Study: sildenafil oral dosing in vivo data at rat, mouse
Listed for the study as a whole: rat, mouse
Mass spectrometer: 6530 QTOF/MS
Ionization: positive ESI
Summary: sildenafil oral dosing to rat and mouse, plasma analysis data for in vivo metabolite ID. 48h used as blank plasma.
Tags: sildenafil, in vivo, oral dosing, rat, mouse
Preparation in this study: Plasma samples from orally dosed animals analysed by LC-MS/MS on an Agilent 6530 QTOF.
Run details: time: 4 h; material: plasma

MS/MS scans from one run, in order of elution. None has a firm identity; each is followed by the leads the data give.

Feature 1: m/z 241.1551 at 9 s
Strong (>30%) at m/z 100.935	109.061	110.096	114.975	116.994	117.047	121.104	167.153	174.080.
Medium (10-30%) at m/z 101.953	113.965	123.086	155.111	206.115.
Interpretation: Best ion formula, uncertain: C12H21N2O3+. This scan alone may not settle the call. Much of the strong signal is not assigned to this ion.

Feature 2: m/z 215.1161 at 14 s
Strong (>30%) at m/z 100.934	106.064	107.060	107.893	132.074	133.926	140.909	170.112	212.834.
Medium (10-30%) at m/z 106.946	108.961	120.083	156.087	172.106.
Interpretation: By mass alone: 107.060 C6H7N2+. No confident formula. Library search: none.

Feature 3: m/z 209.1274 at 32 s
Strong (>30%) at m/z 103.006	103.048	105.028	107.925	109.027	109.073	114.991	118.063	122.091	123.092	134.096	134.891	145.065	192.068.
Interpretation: Precursor loses C2H5NO2 to 134.096. No confident formula. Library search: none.

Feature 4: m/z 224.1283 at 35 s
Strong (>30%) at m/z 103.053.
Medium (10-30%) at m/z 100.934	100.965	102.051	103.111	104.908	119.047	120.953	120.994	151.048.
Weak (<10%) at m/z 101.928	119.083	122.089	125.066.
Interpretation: Best ion formula, uncertain: C12H18NO3+. Much of the strong signal is not assigned to this ion.

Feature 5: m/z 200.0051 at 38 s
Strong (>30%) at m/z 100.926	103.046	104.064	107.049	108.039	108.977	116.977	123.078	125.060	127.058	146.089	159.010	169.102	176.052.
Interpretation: No confident formula. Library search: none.

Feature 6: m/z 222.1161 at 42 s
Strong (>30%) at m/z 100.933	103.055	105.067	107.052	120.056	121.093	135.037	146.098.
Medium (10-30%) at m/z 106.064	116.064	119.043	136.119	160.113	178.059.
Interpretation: No confident formula. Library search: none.

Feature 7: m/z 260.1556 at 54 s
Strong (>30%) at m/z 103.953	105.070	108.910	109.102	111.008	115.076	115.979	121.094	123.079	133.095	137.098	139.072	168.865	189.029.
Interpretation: No confident formula. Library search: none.

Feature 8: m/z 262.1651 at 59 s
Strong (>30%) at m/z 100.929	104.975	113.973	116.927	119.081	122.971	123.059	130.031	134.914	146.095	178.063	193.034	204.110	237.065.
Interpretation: No confident formula. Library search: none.

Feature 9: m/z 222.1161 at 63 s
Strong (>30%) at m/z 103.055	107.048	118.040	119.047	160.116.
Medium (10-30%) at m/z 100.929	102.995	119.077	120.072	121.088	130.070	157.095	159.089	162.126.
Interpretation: No confident formula. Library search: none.

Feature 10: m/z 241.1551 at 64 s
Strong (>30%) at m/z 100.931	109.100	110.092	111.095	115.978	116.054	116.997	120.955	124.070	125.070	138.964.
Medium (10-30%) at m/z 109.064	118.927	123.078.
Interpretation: Best ion formula, uncertain: C12H21N2O3+. This scan alone may not settle the call. Much of the strong signal is not assigned to this ion.

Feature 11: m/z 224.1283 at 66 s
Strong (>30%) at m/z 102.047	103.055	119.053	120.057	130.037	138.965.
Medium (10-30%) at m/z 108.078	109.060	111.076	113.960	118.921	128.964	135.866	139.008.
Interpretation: Best ion formula, uncertain: C12H18NO3+. Much of the strong signal is not assigned to this ion.

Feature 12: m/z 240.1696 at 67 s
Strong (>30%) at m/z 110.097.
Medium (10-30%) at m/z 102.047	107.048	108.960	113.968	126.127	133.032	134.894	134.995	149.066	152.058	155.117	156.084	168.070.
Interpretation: By mass alone: 126.127 C8H16N+, 110.097 C7H12N+. No confident formula. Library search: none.

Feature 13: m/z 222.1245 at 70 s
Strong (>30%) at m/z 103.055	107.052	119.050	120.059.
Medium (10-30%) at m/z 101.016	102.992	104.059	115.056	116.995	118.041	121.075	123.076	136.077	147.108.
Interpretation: No confident formula. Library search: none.

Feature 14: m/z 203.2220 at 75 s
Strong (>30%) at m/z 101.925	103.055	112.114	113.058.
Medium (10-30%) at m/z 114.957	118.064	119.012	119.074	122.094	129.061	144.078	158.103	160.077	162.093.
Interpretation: No confident formula. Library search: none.

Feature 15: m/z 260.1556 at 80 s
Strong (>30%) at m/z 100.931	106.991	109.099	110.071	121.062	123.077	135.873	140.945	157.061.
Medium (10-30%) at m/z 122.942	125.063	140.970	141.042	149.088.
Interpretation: By mass alone: 110.071 C5H8N3+. Often a marker: 110.071 (histidine immonium); isomers are possible. No confident formula. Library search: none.

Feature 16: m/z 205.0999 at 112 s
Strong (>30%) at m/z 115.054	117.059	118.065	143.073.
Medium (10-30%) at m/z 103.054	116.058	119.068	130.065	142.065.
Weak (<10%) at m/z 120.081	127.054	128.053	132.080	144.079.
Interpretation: C11H13N2O2+; most likely C11H12N2O2 as [M+H]+. No structure assigned. Confidence 0.85.
Peak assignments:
- 103.054: C8H7+
- 115.054: C9H7+
- 118.065: C8H8N+
- 120.081: C8H10N+
- 127.054: C10H7+
- 130.065: C9H8N+
- 132.080: C9H10N+
- 142.065: C10H8N+
- 143.073: C10H9N+•
Chance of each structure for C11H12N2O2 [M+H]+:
- Tryptophan, NC(Cc1c[nH]c2ccccc12)C(=O)O: 15%
- something else: 85%

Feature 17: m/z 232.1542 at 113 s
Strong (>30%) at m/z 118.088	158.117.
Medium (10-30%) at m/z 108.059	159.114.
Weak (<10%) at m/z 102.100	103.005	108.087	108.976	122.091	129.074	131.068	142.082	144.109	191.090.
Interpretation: The ion is C11H22NO4+. This scan alone may not settle the call.

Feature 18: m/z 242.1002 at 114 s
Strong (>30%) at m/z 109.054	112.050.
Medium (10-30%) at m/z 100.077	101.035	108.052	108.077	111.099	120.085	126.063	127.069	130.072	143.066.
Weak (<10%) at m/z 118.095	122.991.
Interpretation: Best ion formula, uncertain: C9H17NNaO5+. Another ion of the same compound would help confirm this.

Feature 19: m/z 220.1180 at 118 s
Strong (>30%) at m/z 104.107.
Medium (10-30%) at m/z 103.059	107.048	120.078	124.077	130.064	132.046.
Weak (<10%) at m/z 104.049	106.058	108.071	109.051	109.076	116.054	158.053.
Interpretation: Best ion formula, uncertain: C9H18NO5+. Confidence 0.57.
Peak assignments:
- 104.049: C7H6N+
- 104.107: C5H14NO+

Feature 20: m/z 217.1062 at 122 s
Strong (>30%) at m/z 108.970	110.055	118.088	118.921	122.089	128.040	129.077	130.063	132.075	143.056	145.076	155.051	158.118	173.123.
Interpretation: No confident formula. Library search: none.

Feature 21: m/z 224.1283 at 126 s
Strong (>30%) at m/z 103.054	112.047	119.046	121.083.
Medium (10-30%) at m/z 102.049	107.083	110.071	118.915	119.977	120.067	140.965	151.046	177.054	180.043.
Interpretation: Best ion formula, uncertain: C12H18NO3+. Much of the strong signal is not assigned to this ion.

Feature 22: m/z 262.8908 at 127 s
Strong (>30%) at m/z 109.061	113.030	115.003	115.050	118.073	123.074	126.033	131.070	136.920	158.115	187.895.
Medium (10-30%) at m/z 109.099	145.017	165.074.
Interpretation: No confident formula. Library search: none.

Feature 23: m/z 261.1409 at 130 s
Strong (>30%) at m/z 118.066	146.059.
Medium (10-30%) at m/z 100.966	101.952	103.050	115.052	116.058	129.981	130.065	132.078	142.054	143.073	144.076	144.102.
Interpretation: By mass alone: 130.065 C9H8N+. No confident formula. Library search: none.

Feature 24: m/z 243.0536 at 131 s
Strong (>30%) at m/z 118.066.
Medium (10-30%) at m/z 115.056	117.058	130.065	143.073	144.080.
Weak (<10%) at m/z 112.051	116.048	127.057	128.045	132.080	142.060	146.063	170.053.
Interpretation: By mass alone: 132.080 C9H10N+, 112.051 C4H6N3O+. No confident formula. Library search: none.

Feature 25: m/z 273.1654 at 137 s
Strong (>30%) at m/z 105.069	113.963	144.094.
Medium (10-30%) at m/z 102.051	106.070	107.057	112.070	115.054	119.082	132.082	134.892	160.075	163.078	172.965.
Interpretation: No confident formula. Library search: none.

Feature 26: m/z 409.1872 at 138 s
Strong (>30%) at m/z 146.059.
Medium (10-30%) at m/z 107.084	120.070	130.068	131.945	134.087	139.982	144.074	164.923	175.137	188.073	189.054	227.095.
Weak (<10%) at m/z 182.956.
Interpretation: The ion is C22H25N4O4+. This scan alone may not settle the call. Much of the strong signal is not assigned to this ion.

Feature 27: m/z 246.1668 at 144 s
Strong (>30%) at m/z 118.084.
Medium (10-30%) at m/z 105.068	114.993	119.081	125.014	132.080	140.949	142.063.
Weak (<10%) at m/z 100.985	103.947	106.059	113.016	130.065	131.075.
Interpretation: No confident formula. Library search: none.

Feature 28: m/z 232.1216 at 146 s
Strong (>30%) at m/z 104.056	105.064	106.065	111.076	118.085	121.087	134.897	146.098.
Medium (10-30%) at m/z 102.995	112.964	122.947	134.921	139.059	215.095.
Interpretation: Precursor loses NH3 to 215.095. No confident formula. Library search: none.

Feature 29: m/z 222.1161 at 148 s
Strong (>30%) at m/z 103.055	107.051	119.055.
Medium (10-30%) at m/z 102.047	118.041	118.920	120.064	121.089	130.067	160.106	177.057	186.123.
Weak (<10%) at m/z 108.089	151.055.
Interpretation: By mass alone: 151.055 C12H7+. No confident formula. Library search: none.
